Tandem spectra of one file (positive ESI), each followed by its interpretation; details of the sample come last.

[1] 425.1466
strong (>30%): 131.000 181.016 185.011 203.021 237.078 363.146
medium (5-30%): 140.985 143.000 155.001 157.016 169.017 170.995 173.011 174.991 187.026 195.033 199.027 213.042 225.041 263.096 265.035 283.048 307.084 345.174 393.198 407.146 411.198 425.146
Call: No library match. Ranked ion formulas (unconfirmed): C20H26ClN2O6+ (score 0.10, explains 90%). Elutes at 739 s. Energy setting: 32.

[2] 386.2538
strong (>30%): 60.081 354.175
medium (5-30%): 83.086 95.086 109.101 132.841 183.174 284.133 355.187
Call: Best ion formula, uncertain: C20H36NO6+. Elutes at 741 s. Energy setting: 32.

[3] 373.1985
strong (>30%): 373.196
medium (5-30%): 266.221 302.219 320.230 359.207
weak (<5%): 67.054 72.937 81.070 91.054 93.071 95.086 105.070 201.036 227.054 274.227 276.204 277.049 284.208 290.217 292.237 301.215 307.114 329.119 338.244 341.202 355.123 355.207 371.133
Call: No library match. No formula scored well. Small ions: 105.070 C8H9+, 95.086 C7H11+, 93.071 C7H9+, 91.054 C7H7+, 81.070 C6H9+, 67.054 C5H7+. Elutes at 743 s. Energy setting: 32.

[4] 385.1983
strong (>30%): 353.172 [C20H26NaO4+ (CH4O lost)] 385.200 [precursor]
medium (5-30%): 283.131 [C16H20NaO3+]
Call: Best ion formula, uncertain: C21H30NaO5+. Elutes at 744 s. Energy setting: 32.
Candidates for C21H30O5 [M+Na]+, with the chance of each: 0.15 Eurotiumide G, CCCCCC1OC(OC)c2c3c(cc(O)c2C1OC)C=CC(C)(C)O3; 0.85 something else

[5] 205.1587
strong (>30%): 93.070 [C7H9+] 107.086 [C8H11+ (C6H10O lost)] 187.148 [C14H19+ (H2O lost)] 205.159 [precursor]
medium (5-30%): 67.055 [C5H7+] 79.054 [C6H7+] 81.070 [C6H9+] 83.086 [C6H11+] 91.054 [C7H7+] 95.086 [C7H11+] 105.070 [C8H9+] 109.101 [C8H13+ (C6H8O lost)] 117.070 [C9H9+ (C5H12O lost)] 119.086 [C9H11+ (C5H10O lost)] 121.065 [C8H9O+ (C6H12 lost)] 121.101 [C9H13+ (C5H8O lost)] 127.956 131.086 [C10H11+ (C4H10O lost)] 133.101 [C10H13+ (C4H8O lost)] 145.101 [C11H13+ (C3H8O lost)] 145.966 159.117 [C12H15+ (C2H6O lost)] 159.946 161.133 [C12H17+ (C2H4O lost)] 163.978 177.956 190.996 191.972
Call: A weak lead: FA 14:3, C14H22O2, [M+H-H2O]+. Elutes at 749 s. Energy setting: 32.

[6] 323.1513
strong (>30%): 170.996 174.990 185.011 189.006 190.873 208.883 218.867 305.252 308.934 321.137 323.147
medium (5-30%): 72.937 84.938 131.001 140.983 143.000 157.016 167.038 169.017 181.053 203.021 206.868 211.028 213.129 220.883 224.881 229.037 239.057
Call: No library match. No formula scored well. The spectrum may be mixed. Elutes at 750 s. Energy setting: 32.

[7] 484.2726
strong (>30%): 57.044 80.948 131.085 [C10H11+] 148.043 [C5H10NO2S+] 216.966 327.232 [C22H31O2+] 466.255
medium (5-30%): 135.080 [C9H11O+]
Call: Best ion formula, uncertain: C25H42NO6S+. This ion alone may not settle the call. Elutes at 756 s. Energy setting: 32.

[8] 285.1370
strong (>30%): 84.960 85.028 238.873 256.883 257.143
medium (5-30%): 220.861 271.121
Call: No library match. No formula scored well. Neutral losses: CO to 257.143. Small ions: 85.028 C4H5O2+. The spectrum may be mixed. Elutes at 758 s. Energy setting: 32.

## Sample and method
Species: Homo sapiens
Mass spectrometer: Thermo Q Exactive HF-X Orbitrap
Clinical group: normal semen quality
Birth outcome: Live birth
Material: seminal plasma
Run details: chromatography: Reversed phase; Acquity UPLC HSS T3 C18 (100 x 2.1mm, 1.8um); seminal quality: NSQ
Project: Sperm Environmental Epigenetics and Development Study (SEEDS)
